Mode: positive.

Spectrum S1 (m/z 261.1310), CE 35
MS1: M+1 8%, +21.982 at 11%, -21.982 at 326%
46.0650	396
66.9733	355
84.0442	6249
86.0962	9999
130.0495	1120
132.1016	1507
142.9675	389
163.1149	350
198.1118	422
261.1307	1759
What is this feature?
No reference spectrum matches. No confident formula. By mass alone: 132.1016 C6H14NO2+, 86.0962 C5H12N+, 84.0442 C4H6NO+. Often a marker: 86.0962 (leucine or isoleucine immonium), 84.0442 (glutamate or glutamine fragment); isomers are possible. Eluted at 9.6 min.

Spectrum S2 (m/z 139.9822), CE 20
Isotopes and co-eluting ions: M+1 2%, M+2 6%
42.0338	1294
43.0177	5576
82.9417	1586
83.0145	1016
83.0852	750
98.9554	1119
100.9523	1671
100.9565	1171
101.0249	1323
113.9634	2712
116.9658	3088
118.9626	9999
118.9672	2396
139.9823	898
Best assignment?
Reads as inorganic or metal-containing ion. A better scan would help confirm this. Eluted at 9.6 min.

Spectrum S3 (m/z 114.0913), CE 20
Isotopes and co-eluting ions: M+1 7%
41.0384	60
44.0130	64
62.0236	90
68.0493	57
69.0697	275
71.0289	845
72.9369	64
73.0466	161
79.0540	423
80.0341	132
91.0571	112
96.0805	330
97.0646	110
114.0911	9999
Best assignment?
Assigned ions: 96.0805 C6H10N+, 79.0540 C6H7+. Composition C6H12NO+; not identified further. Eluted at 9.6 min.

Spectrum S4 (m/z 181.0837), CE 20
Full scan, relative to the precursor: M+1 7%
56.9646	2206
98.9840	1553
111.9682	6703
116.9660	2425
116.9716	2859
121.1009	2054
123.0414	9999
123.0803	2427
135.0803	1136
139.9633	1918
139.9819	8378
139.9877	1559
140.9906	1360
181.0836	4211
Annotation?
Best ion formula, uncertain: C8H14NaO3+. The call may need more than this one scan. Much of the strong signal is not assigned to this ion. Eluted at 9.5 min.

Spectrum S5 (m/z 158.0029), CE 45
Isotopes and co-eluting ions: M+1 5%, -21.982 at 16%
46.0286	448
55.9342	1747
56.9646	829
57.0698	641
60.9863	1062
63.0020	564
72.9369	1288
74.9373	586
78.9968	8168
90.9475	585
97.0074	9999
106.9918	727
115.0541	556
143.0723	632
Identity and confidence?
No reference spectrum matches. No confident formula. Eluted at 9.6 min.

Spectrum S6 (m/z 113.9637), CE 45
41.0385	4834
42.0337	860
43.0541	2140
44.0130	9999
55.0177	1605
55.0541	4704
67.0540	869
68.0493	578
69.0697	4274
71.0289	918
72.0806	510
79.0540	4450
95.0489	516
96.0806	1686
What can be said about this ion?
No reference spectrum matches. No confident formula. The spectrum may be mixed. Eluted at 9.7 min.

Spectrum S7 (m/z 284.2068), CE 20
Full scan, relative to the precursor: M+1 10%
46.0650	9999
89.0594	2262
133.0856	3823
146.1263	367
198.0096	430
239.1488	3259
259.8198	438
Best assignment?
Best ion formula, uncertain: C12H30NO6+. The call may need more than this one scan. Eluted at 9.5 min.

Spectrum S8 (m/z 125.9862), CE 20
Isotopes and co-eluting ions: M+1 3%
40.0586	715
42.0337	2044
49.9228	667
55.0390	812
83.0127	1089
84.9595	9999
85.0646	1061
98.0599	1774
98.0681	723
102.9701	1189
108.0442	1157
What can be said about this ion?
Reads as inorganic or metal-containing ion. A better scan would help confirm this. Eluted at 9.5 min.

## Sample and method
Sample origin: Homo sapiens
Acquired on: Thermo Orbitrap Fusion Lumos Tribrid
This injection: health: leukemia, short-term responder to CD19 CAR T therapy; method: reversed-phase positive mode; material: CAR-T cells; treatment: untreated control; outcome: Short term responders
Data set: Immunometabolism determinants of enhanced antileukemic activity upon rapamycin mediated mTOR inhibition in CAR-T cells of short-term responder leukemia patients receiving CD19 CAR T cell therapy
